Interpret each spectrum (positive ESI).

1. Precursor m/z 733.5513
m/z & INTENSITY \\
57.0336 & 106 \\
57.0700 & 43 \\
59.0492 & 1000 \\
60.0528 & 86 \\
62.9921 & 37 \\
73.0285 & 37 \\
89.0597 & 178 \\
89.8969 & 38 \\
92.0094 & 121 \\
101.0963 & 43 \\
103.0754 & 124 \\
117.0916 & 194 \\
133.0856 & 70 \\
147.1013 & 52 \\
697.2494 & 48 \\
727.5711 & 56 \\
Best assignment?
[M+NH4]+ of C36H74O13, probably PPG (12), CC(O)COC(C)COC(C)COC(C)COC(C)COC(C)COC(C)COC(C)COC(C)COC(C)COC(C)COC(C)CO. Likely class: Organooxygen compounds. The selected precursor is its M+1 isotope peak. The spectrum may be mixed. Observed at 189 s. Collision energy 30.

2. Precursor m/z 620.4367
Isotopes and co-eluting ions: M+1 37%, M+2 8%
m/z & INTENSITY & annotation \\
57.0700 & 413 & C4H9+ \\
89.0594 & 1000 & C4H9O2+ \\
92.0110 & 401 &  \\
121.0642 & 187 & C8H9O+ \\
133.0856 & 617 & C6H13O3+ \\
209.1170 & 187 & C12H17O3+ \\
211.7667 & 150 &  \\
233.1906 & 299 &  \\
277.2156 & 429 & C18H29O2+ \\
Best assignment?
Tentatively CCCCCCCCc1ccc(OCCOCCOCCOCCOCCOCCOCCOCCOCCO)cc1 or a related isomer (C32H58O10, [M+NH4]+). Observed at 232 s. Collision energy 30.
Chance of each structure for C32H58O10 [M+NH4]+: 0.30 Igepal CA, CC(C)(C)CC(C)(C)c1ccc(OCCOCCOCCOCCOCCOCCOCCOCCOCCO)cc1; 0.28 CCCCCCCCc1ccc(OCCOCCOCCOCCOCCOCCOCCOCCOCCO)cc1; 0.42 none of these

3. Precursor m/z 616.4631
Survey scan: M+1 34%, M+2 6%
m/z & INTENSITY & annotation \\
57.0336 & 103 & C3H5O+ \\
59.0491 & 1000 & C3H7O+ \\
87.0437 & 22 &  \\
89.0595 & 87 & C4H9O2+ \\
99.0801 & 31 &  \\
101.0957 & 36 &  \\
103.0752 & 33 &  \\
115.0750 & 54 & C6H11O2+ \\
117.0908 & 302 & C6H13O2+ \\
133.0854 & 32 &  \\
175.1325 & 86 & C9H19O3+ \\
Annotation?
[M+NH4]+ of C30H62O11, probably PPG (10), CC(O)COC(C)COC(C)COC(C)COC(C)COC(C)COC(C)COC(C)COC(C)COC(C)CO. Likely class: Organooxygen compounds. Observed at 175 s. Collision energy 30.
Chance of each structure for C30H62O11 [M+NH4]+: 0.81 PPG (10), CC(O)COC(C)COC(C)COC(C)COC(C)COC(C)COC(C)COC(C)COC(C)COC(C)CO; 0.06 CC(O)COC(C)COC(C)COC(C)COC(C)COCC(C)OCC(C)OCC(C)OCC(C)OCC(C)O; 0.13 none of these

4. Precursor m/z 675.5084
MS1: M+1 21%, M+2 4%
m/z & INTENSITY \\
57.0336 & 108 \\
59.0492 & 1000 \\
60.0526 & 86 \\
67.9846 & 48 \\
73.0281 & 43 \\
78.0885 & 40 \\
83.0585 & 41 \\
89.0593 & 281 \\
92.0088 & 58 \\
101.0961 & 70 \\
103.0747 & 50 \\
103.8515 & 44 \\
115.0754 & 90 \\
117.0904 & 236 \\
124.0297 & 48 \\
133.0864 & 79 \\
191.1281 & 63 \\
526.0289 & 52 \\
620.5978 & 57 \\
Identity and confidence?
[M+NH4]+ of C33H68O12, probably PPG (11), CC(O)COC(C)COC(C)COC(C)COC(C)COC(C)COC(C)COC(C)COC(C)COC(C)COC(C)CO. Likely class: Organooxygen compounds. The selected precursor is its M+1 isotope peak. Observed at 188 s. Collision energy 30.

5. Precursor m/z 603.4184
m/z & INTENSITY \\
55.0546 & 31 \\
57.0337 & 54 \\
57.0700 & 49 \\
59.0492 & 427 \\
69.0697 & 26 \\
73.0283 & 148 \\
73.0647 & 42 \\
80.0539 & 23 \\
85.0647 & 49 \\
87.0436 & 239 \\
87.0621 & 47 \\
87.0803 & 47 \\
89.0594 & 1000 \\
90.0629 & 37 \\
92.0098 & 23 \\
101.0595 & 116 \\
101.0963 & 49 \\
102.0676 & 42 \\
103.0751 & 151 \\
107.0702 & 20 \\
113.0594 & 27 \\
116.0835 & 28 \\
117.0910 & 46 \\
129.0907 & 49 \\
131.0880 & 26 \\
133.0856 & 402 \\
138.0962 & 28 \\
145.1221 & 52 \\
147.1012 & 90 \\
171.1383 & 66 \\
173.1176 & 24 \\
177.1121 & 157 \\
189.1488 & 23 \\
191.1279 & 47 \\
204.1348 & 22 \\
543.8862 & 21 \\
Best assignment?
Fragments with one fitting formula: 147.1012 C7H15O3+, 145.1221 C8H17O2+, 133.0856 C6H13O3+, 103.0751 C5H11O2+, 101.0595 C5H9O2+, 89.0594 C4H9O2+, 87.0436 C4H7O2+, 73.0283 C3H5O2+, 59.0492 C3H7O+, 57.0337 C3H5O+. Often a marker: 133.0856 (polyethylene glycol unit), 89.0594 (polyethylene glycol unit); isomers are possible. The spectrum may be mixed. Observed at 159 s. Collision energy 30.

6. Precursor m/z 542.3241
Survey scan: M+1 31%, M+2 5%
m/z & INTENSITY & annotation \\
59.0491 & 32 &  \\
86.0961 & 85 & C5H12N+ \\
124.9986 & 32 &  \\
184.0733 & 1000 & C5H15NO4P+ \\
197.8816 & 36 &  \\
274.8621 & 38 &  \\
286.7175 & 35 &  \\
290.2382 & 38 &  \\
483.7278 & 46 &  \\
What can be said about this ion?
Ion formula C28H49NO7P+; adduct and structure open. Likely class: Glycerophospholipids. Observed at 232 s. Collision energy 30.

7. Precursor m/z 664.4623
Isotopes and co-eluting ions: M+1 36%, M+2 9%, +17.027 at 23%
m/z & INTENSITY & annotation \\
57.0698 & 515 & C4H9+ \\
66.9120 & 186 &  \\
89.0595 & 1000 & C4H9O2+ \\
92.0074 & 390 &  \\
92.0121 & 347 &  \\
107.9081 & 200 &  \\
113.9713 & 191 &  \\
121.0647 & 217 & C8H9O+ \\
133.0856 & 651 & C6H13O3+ \\
154.9387 & 222 &  \\
177.1117 & 219 & C8H17O4+ \\
233.1891 & 292 & C16H25O+ \\
277.2139 & 334 &  \\
297.1609 & 217 &  \\
406.3782 & 244 &  \\
555.7190 & 273 &  \\
596.1339 & 288 &  \\
Best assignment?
Best ion formula, uncertain: C34H66NO11+. Observed at 244 s. Collision energy 30.

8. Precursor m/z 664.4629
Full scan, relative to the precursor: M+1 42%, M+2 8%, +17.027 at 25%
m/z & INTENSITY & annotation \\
57.0700 & 611 & C4H9+ \\
87.0437 & 216 & C4H7O2+ \\
88.8784 & 152 &  \\
89.0593 & 1000 & C4H9O2+ \\
92.0113 & 201 &  \\
94.8700 & 168 &  \\
133.0851 & 798 & C6H13O3+ \\
154.8504 & 177 &  \\
167.1696 & 168 &  \\
233.1895 & 519 & C16H25O+ \\
277.2160 & 201 & C18H29O2+ \\
Annotation?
Tentatively Oxtoxynol-10, CC(C)(C)CC(C)(C)c1ccc(OCCOCCOCCOCCOCCOCCOCCOCCOCCOCCO)cc1 (C34H62O11, [M+NH4]+). Likely class: Benzene and substituted derivatives. Observed at 214 s. Collision energy 30.
Chance of each structure for C34H62O11 [M+NH4]+: 0.53 Oxtoxynol-10, CC(C)(C)CC(C)(C)c1ccc(OCCOCCOCCOCCOCCOCCOCCOCCOCCOCCO)cc1; 0.47 none of these

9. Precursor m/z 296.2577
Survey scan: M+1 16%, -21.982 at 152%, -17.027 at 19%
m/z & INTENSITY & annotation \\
55.0543 & 137 & C4H7+ \\
57.0700 & 304 & C4H9+ \\
59.0492 & 491 & C3H7O+ \\
60.9097 & 87 &  \\
67.0543 & 354 & C5H7+ \\
69.0699 & 168 & C5H9+ \\
81.0697 & 496 & C6H9+ \\
83.0854 & 202 & C6H11+ \\
89.0596 & 164 &  \\
92.0097 & 126 &  \\
93.0698 & 280 & C7H9+ \\
95.0856 & 420 & C7H11+ \\
97.1013 & 224 & C7H13+ \\
101.0596 & 110 & C5H9O2+ \\
101.0959 & 122 & C6H13O+ \\
107.0854 & 155 & C8H11+ \\
109.1013 & 247 & C8H13+ \\
119.0859 & 124 & C9H11+ \\
121.0922 & 103 &  \\
121.1003 & 479 & C9H13+ \\
123.1165 & 299 & C9H15+ \\
133.1003 & 125 & C10H13+ \\
135.1171 & 236 & C10H15+ \\
139.1122 & 159 & C9H15O+ \\
142.0766 & 100 &  \\
147.1174 & 104 & C11H15+ \\
149.1331 & 139 &  \\
161.1333 & 152 &  \\
243.2101 & 198 & C18H27+ \\
256.9774 & 118 &  \\
261.2209 & 504 & C18H29O+ \\
279.1971 & 156 &  \\
279.2305 & 1000 & C18H31O2+ \\
296.2591 & 141 & precursor \\
What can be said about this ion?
Likely formula C18H30O2 ([M+NH4]+, ion C18H34NO2+). Observed at 177 s. Collision energy 30.

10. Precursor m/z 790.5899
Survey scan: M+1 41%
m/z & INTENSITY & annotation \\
57.0335 & 118 & C3H5O+ \\
59.0492 & 1000 & C3H7O+ \\
71.9590 & 33 &  \\
89.0596 & 78 & C4H9O2+ \\
89.1126 & 35 &  \\
103.0746 & 62 & C5H11O2+ \\
115.0753 & 87 & C6H11O2+ \\
117.0905 & 289 & C6H13O2+ \\
159.1372 & 44 & C9H19O2+ \\
175.1322 & 90 & C9H19O3+ \\
281.1284 & 37 &  \\
284.1609 & 40 &  \\
352.8298 & 37 &  \\
441.3135 & 47 &  \\
658.6427 & 45 &  \\
679.2604 & 43 &  \\
716.9937 & 45 &  \\
What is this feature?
[M+NH4]+ of C39H80O14, probably CC(O)COC(C)COC(C)COC(C)COC(C)COC(C)COC(C)COC(C)COC(C)COC(C)COC(C)COC(C)COC(C)CO. Likely class: Organooxygen compounds. Observed at 187 s. Collision energy 30.
Chance of each structure for C39H80O14 [M+NH4]+: 0.74 CC(O)COC(C)COC(C)COC(C)COC(C)COC(C)COC(C)COC(C)COC(C)COC(C)COC(C)COC(C)COC(C)CO; 0.26 none of these

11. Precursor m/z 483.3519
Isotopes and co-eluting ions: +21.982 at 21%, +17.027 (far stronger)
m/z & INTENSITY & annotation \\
57.0336 & 112 & C3H5O+ \\
59.0492 & 1000 & C3H7O+ \\
102.1274 & 90 &  \\
117.0906 & 256 & C6H13O2+ \\
175.1329 & 73 & C9H19O3+ \\
215.1810 & 39 &  \\
219.0095 & 36 &  \\
355.4114 & 44 &  \\
Identity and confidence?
Likely PPG (8), CC(O)COC(C)COC(C)COC(C)COC(C)COC(C)COC(C)COC(C)CO or a close isomer (C24H50O9, [M+H]+). Likely class: Organooxygen compounds. Observed at 176 s. Collision energy 30.
Chance of each structure for C24H50O9 [M+H]+: 0.41 PPG (8), CC(O)COC(C)COC(C)COC(C)COC(C)COC(C)COC(C)COC(C)CO; 0.06 CC(O)COC(C)COC(C)COC(C)COCC(C)OCC(C)OCC(C)OCC(C)O; 0.53 none of these

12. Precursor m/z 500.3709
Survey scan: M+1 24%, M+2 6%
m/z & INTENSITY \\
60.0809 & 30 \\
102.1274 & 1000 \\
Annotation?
Ranked ion formulas (unconfirmed): C24H55NO7P+ 0.16. Fragments with one fitting formula: 102.1274 C6H16N+. Observed at 224 s. Collision energy 30.

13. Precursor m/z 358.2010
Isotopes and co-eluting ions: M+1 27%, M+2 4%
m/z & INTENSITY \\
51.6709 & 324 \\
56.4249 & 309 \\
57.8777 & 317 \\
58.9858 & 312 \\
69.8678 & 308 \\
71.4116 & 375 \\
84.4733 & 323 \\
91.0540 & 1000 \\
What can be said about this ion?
Best ion formula, uncertain: C21H28NO4+. A better scan would help confirm this. Much of the strong signal is not assigned to this ion. Observed at 215 s. Collision energy 30.

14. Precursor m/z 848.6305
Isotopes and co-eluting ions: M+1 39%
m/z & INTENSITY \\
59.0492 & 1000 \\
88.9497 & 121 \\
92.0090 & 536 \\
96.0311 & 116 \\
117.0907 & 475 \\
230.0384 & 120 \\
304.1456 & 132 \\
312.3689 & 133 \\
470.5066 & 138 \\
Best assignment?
Fragments with one fitting formula: 117.0907 C6H13O2+, 59.0492 C3H7O+. Observed at 186 s. Collision energy 30.

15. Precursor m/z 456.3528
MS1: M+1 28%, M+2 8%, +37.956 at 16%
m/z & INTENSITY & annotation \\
55.0542 & 63 & C4H7+ \\
57.0700 & 221 & C4H9+ \\
59.0492 & 1000 & C3H7O+ \\
61.0459 & 65 &  \\
74.0972 & 63 &  \\
87.0437 & 78 & C4H7O2+ \\
88.1120 & 130 &  \\
89.0594 & 348 & C4H9O2+ \\
92.0072 & 126 &  \\
92.0120 & 153 &  \\
101.0595 & 173 & C5H9O2+ \\
101.0959 & 220 & C6H13O+ \\
103.0534 & 71 & C8H7+ \\
103.0755 & 243 & C5H11O2+ \\
109.8854 & 72 &  \\
115.1116 & 89 & C7H15O+ \\
145.1221 & 76 & C8H17O2+ \\
159.1374 & 184 & C9H19O2+ \\
180.9781 & 77 &  \\
204.1640 & 76 &  \\
What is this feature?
Likely formula C22H46O8 ([M+NH4]+, ion C22H50NO8+). A better scan would help confirm this. Observed at 181 s. Collision energy 30.

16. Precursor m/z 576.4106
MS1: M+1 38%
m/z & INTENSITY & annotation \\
51.0230 & 118 & C4H3+ \\
57.0700 & 489 & C4H9+ \\
87.0440 & 158 & C4H7O2+ \\
89.0594 & 1000 & C4H9O2+ \\
92.0107 & 155 &  \\
121.0649 & 291 & C8H9O+ \\
133.0863 & 602 & C6H13O3+ \\
177.1130 & 191 &  \\
215.0131 & 141 &  \\
217.8915 & 145 &  \\
233.1897 & 416 & C16H25O+ \\
271.2237 & 148 &  \\
277.2159 & 593 & C18H29O2+ \\
427.7056 & 154 &  \\
465.3889 & 143 &  \\
Identity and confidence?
Tentatively Anapoe-X-114, CC(C)(C)CC(C)(C)c1ccc(OCCOCCOCCOCCOCCOCCOCCOCCO)cc1 (C30H54O9, [M+NH4]+). Likely class: Benzene and substituted derivatives. Observed at 228 s. Collision energy 30.
Chance of each structure for C30H54O9 [M+NH4]+: 0.69 Anapoe-X-114, CC(C)(C)CC(C)(C)c1ccc(OCCOCCOCCOCCOCCOCCOCCOCCO)cc1; 0.31 none of these

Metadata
Organism or sample type: Mus musculus
Mass spectrometer: Thermo Q Exactive Orbitrap
Sample: dose: 100 uM; treatment: branched-chain fatty acid mix (iso-FA 16:0, iso-FA 17:0, anteiso-FA 17:0); material: differentiated adipocytes (cultured cells); strain: 3T3-L1; genotype: wild type; time: 96 h
Project: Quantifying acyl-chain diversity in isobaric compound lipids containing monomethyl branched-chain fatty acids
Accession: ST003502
